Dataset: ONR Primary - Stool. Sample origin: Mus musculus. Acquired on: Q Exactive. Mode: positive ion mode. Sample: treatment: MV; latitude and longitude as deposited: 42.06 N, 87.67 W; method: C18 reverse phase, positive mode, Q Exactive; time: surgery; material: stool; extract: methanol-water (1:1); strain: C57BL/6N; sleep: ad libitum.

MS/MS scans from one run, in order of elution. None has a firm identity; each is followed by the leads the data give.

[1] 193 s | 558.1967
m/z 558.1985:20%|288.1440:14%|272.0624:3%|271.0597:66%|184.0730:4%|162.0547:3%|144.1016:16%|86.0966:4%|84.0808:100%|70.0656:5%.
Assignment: Candidate ion formulas, none certain: C28H32NO11+ 0.77. If C28H32NO11+: assigned ions: 271.0597 C15H11O5+, 84.0808 C5H10N+.

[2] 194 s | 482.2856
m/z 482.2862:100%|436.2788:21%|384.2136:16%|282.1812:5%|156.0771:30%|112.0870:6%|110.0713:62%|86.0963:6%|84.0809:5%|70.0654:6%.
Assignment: Ion C24H40N3O7+, likely [M+H]+ of C24H39N3O7; structure open. A better scan would help confirm this. (p = 0.73)

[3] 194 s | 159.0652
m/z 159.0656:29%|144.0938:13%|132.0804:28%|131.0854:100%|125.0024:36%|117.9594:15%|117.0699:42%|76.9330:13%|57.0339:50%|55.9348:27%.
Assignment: Tentative composition C7H11O4+. A better scan would help confirm this.

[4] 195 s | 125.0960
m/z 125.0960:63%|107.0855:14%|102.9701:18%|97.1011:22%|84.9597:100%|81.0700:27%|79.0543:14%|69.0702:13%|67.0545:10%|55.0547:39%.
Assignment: Peaks explained: 97.1011 C7H13+, 81.0700 C6H9+, 55.0547 C4H7+. Composition C8H13O+; not identified further. (p = 1.00)

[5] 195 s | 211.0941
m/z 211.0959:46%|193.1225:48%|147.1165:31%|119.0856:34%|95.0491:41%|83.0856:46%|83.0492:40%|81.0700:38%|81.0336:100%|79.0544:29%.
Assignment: Fragments: 83.0856 C6H11+, 81.0336 C5H5O+. Tentative composition C9H16NaO4+. (p = 0.76).
Candidates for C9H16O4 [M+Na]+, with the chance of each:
Azelaic acid, O=C(O)CCCCCCCC(=O)O, p=0.26
Suberic acid monomethyl ester, COC(=O)CCCCCCC(=O)O, p=0.04
other, p=0.70

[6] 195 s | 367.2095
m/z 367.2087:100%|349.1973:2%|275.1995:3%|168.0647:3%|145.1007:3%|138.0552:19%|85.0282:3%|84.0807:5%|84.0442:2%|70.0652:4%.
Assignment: Fragments with one fitting formula: 138.0552 C7H8NO2+, 84.0807 C5H10N+, 70.0652 C4H8N+. Commonly read as 84.0807 (lysine or pipecolate immonium), 70.0652 (proline immonium), though other structures fit.

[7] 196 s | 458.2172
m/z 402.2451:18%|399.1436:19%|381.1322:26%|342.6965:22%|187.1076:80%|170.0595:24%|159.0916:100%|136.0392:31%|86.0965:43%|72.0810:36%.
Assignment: Neutral losses: C3H9N to 399.1436. Fragments with one fitting formula: 159.0916 C10H11N2+, 86.0965 C5H12N+, 72.0810 C4H10N+. Commonly read as 159.0916 (tryptophan immonium), 86.0965 (leucine or isoleucine immonium), though other structures fit.

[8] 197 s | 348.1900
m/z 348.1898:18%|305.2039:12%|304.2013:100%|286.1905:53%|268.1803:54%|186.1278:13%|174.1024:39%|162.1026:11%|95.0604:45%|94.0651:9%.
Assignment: Candidate ion formulas, none certain: C18H26N3O4+ 0.22. Neutral losses: CO2 to 304.2013. Fragments with one fitting formula: 174.1024 C10H12N3+, 162.1026 C9H12N3+, 95.0604 C5H7N2+.

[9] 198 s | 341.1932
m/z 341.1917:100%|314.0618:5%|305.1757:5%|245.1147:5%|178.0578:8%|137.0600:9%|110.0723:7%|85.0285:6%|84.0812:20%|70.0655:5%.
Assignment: Fragments with one fitting formula: 137.0600 C8H9O2+, 85.0285 C4H5O2+, 84.0812 C5H10N+. Commonly read as 84.0812 (lysine or pipecolate immonium), though other structures fit.

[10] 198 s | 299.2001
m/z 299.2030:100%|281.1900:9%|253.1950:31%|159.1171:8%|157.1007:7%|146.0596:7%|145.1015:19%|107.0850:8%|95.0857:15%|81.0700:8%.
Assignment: Neutral losses: H2O to 281.1900, CH2O2 to 253.1950. Fragments with one fitting formula: 159.1171 C12H15+, 145.1015 C11H13+, 95.0857 C7H11+.

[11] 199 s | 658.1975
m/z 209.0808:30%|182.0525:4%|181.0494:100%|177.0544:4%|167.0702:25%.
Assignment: Main product ions: 209.0808 C11H13O4+, 181.0494 C9H9O4+, 167.0702 C9H11O3+. Tentative composition C28H36NO17+. (p = 0.74)

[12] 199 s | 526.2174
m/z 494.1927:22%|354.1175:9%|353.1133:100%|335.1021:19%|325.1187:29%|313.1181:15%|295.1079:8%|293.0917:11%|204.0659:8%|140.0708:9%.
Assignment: Fragment formulas: 353.1133 C19H17N2O5+, 325.1187 C18H17N2O4+. Tentative composition C27H32N3O8+. (p = 0.66)

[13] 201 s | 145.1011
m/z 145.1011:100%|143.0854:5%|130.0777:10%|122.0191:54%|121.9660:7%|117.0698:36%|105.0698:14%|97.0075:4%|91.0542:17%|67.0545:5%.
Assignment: Composition C11H13+; not identified further. (p = 1.00).
Candidates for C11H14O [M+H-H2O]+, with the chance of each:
4-methyl-1,2,3,4-tetrahydronaphthalen-1-ol, CC1CCC(O)c2ccccc21, p=0.04
1-methyl-3,4-dihydro-2H-naphthalen-1-ol, CC1(O)CCCc2ccccc21, p=0.04
2,2-dimethyl-1,3-dihydroinden-1-ol, CC1(C)Cc2ccccc2C1O, p=0.03
other, p=0.89

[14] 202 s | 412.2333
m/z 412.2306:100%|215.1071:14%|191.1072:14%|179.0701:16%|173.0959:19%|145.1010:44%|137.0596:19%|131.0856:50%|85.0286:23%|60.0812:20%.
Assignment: Assigned ions: 145.1010 C11H13+, 131.0856 C10H11+, 85.0286 C4H5O2+, 60.0812 C3H10N+. Ion C21H34NO7+, likely [M+H]+ of C21H33NO7; structure open. (p = 0.77)

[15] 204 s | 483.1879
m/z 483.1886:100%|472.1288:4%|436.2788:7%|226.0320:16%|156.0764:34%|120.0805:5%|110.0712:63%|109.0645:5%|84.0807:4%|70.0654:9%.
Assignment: Tentative composition C24H32KN2O6+. Another ion of the same compound would help confirm this.
